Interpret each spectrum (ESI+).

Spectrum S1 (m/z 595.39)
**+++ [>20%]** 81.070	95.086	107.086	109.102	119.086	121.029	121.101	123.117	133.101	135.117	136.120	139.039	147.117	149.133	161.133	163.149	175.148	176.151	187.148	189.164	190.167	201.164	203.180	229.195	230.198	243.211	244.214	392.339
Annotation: Fragments with one fitting formula: 163.149 C12H19+, 161.133 C12H17+, 149.133 C11H17+, 147.117 C11H15+, 139.039 C7H7O3+, 135.117 C10H15+, 133.101 C10H13+, 123.117 C9H15+, 119.086 C9H11+, 109.102 C8H13+, 107.086 C8H11+, 95.086 C7H11+, 81.070 C6H9+. Retention time: 6.3 min.

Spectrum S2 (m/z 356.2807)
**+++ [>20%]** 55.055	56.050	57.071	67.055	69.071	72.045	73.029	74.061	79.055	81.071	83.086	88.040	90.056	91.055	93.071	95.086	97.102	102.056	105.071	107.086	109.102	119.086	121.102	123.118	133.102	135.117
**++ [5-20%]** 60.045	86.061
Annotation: Fragments with one fitting formula: 135.117 C10H15+, 133.102 C10H13+, 123.118 C9H15+, 119.086 C9H11+, 109.102 C8H13+, 107.086 C8H11+, 102.056 C4H8NO2+, 97.102 C7H13+, 95.086 C7H11+, 93.071 C7H9+, 91.055 C7H7+, 90.056 C3H8NO2+, 88.040 C3H6NO2+, 86.061 C4H8NO+, 79.055 C6H7+. Commonly read as 91.055 (benzyl or tropylium), though other structures fit. Retention time: 5.6 min.

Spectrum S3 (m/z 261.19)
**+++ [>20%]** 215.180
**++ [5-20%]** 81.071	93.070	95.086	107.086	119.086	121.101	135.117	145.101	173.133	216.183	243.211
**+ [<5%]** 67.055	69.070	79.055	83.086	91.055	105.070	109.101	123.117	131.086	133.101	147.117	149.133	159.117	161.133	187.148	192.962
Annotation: Unassigned. Retention time: 5.4 min.

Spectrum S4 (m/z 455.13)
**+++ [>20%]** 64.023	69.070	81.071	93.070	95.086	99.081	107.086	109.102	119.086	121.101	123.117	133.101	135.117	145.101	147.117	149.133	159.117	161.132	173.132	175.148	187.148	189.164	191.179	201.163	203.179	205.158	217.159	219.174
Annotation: Fragments with one fitting formula: 173.132 C13H17+, 161.132 C12H17+, 159.117 C12H15+, 149.133 C11H17+, 147.117 C11H15+, 145.101 C11H13+, 135.117 C10H15+, 133.101 C10H13+, 123.117 C9H15+, 119.086 C9H11+, 109.102 C8H13+, 107.086 C8H11+, 99.081 C6H11O+, 95.086 C7H11+, 93.070 C7H9+, 81.071 C6H9+, 69.070 C5H9+. Retention time: 6.2 min.

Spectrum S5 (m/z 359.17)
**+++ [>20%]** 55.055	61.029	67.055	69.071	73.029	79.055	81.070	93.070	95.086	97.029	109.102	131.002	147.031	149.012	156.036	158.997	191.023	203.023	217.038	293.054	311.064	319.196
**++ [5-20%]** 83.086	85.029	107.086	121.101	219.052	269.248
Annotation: Fragments with one fitting formula: 109.102 C8H13+, 107.086 C8H11+, 97.029 C5H5O2+, 95.086 C7H11+, 93.070 C7H9+, 85.029 C4H5O2+, 83.086 C6H11+, 81.070 C6H9+, 79.055 C6H7+, 73.029 C3H5O2+, 61.029 C2H5O2+, 55.055 C4H7+. Retention time: 5.6 min.

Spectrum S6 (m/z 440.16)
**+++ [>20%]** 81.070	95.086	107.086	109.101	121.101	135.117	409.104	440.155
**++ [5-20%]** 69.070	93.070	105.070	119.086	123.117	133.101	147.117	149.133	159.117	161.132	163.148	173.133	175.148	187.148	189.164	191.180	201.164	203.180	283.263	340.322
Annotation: Fragments with one fitting formula: 173.133 C13H17+, 163.148 C12H19+, 161.132 C12H17+, 159.117 C12H15+, 149.133 C11H17+, 147.117 C11H15+, 135.117 C10H15+, 123.117 C9H15+, 119.086 C9H11+, 109.101 C8H13+, 107.086 C8H11+, 105.070 C8H9+, 95.086 C7H11+, 93.070 C7H9+, 81.070 C6H9+, 69.070 C5H9+. Retention time: 6.2 min.

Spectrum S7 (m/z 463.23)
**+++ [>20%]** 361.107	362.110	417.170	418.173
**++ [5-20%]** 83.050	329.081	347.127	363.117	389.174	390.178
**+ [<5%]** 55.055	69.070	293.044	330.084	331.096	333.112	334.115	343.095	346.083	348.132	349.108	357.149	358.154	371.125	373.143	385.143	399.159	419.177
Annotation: Fragments with one fitting formula: 83.050 C5H7O+. Retention time: 6.2 min.

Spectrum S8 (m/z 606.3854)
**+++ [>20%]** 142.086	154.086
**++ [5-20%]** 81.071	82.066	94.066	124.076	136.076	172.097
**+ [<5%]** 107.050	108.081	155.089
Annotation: Fragments with one fitting formula: 172.097 C8H14NO3+, 154.086 C8H12NO2+, 142.086 C7H12NO2+, 136.076 C8H10NO+, 124.076 C7H10NO+, 94.066 C6H8N+, 82.066 C5H8N+, 81.071 C6H9+. Retention time: 5.4 min.

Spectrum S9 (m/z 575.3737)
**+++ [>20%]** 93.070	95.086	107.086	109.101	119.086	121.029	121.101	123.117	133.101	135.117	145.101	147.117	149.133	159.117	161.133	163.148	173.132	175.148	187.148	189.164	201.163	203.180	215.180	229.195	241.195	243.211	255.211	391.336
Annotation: Fragments with one fitting formula: 173.132 C13H17+, 161.133 C12H17+, 159.117 C12H15+, 149.133 C11H17+, 147.117 C11H15+, 145.101 C11H13+, 135.117 C10H15+, 133.101 C10H13+, 123.117 C9H15+, 119.086 C9H11+, 109.101 C8H13+, 107.086 C8H11+, 95.086 C7H11+, 93.070 C7H9+. Retention time: 6.3 min.

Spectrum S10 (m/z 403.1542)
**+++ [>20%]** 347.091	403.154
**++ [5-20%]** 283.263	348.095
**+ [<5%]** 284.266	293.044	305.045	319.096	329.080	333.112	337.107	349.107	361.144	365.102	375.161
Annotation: No annotation. Retention time: 6.1 min.

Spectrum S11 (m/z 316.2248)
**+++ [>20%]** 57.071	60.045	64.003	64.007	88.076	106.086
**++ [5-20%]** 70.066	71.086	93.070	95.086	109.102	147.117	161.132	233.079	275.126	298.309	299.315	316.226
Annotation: Fragments with one fitting formula: 147.117 C11H15+, 109.102 C8H13+, 106.086 C4H12NO2+, 95.086 C7H11+, 93.070 C7H9+, 88.076 C4H10NO+, 71.086 C5H11+, 70.066 C4H8N+, 60.045 C2H6NO+, 57.071 C4H9+. Retention time: 5.4 min.

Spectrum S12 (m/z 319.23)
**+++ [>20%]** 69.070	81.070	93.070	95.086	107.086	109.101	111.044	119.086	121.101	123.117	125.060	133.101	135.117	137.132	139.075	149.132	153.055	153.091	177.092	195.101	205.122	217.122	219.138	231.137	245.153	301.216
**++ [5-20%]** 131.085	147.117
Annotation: Fragments with one fitting formula: 119.086 C9H11+, 111.044 C6H7O2+, 109.101 C8H13+, 107.086 C8H11+, 95.086 C7H11+, 93.070 C7H9+, 81.070 C6H9+, 69.070 C5H9+. Retention time: 5.3 min.

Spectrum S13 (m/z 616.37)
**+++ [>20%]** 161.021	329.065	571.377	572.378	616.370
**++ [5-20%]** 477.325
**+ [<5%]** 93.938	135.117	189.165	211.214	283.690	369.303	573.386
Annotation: Likely formula C37H52O6 ([M+Na]+, ion C37H52NaO6+). The selected precursor is its M+1 isotope peak. Retention time: 6.3 min.

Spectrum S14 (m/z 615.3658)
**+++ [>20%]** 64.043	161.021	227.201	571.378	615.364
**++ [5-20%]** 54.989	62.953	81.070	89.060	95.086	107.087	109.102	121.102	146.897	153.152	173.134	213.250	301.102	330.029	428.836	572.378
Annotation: Fragments with one fitting formula: 109.102 C8H13+, 95.086 C7H11+, 89.060 C4H9O2+, 81.070 C6H9+. Retention time: 6.3 min.

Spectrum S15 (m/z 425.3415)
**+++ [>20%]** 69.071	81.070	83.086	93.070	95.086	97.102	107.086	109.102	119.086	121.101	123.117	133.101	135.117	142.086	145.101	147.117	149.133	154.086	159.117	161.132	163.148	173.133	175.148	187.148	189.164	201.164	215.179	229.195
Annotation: Fragments with one fitting formula: 173.133 C13H17+, 163.148 C12H19+, 161.132 C12H17+, 159.117 C12H15+, 154.086 C8H12NO2+, 149.133 C11H17+, 147.117 C11H15+, 145.101 C11H13+, 142.086 C7H12NO2+, 135.117 C10H15+, 133.101 C10H13+, 123.117 C9H15+, 119.086 C9H11+, 109.102 C8H13+, 107.086 C8H11+, 97.102 C7H13+, 95.086 C7H11+, 93.070 C7H9+, 83.086 C6H11+, 81.070 C6H9+, 69.071 C5H9+. Retention time: 5.4 min.

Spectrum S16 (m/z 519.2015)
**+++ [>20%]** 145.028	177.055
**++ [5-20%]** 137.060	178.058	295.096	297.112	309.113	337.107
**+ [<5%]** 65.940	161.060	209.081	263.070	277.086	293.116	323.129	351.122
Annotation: No annotation. Retention time: 5.1 min.

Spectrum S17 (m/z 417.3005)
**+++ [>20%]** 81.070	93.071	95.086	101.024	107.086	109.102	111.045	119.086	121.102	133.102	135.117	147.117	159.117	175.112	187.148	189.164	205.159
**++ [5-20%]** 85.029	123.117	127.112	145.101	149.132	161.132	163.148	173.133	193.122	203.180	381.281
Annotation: Fragments with one fitting formula: 173.133 C13H17+, 163.148 C12H19+, 161.132 C12H17+, 159.117 C12H15+, 149.132 C11H17+, 147.117 C11H15+, 145.101 C11H13+, 135.117 C10H15+, 133.102 C10H13+, 127.112 C8H15O+, 123.117 C9H15+, 119.086 C9H11+, 111.045 C6H7O2+, 109.102 C8H13+, 107.086 C8H11+, 101.024 C4H5O3+, 95.086 C7H11+, 93.071 C7H9+, 85.029 C4H5O2+, 81.070 C6H9+. Retention time: 5.7 min.

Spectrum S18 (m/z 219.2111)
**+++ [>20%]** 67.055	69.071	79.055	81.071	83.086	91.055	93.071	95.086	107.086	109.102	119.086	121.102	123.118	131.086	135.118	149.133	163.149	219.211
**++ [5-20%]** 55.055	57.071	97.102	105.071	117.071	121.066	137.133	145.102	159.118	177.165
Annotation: Fragments with one fitting formula: 163.149 C12H19+, 149.133 C11H17+, 137.133 C10H17+, 135.118 C10H15+, 123.118 C9H15+. Retention time: 5.5 min.

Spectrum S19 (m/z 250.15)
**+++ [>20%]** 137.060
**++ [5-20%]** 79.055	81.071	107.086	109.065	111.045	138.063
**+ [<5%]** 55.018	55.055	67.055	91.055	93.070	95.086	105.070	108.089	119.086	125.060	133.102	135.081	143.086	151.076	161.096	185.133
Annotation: Not annotated. Retention time: 5.4 min.

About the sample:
Species: Euphorbiaceae
Instrument: Q-Exactive Plus
Preparation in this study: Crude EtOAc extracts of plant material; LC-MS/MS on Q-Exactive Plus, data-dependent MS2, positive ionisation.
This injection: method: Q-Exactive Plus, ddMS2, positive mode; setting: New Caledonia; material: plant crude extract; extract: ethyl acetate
Dataset: New Caledonian Euphorbiaceae part2
MassIVE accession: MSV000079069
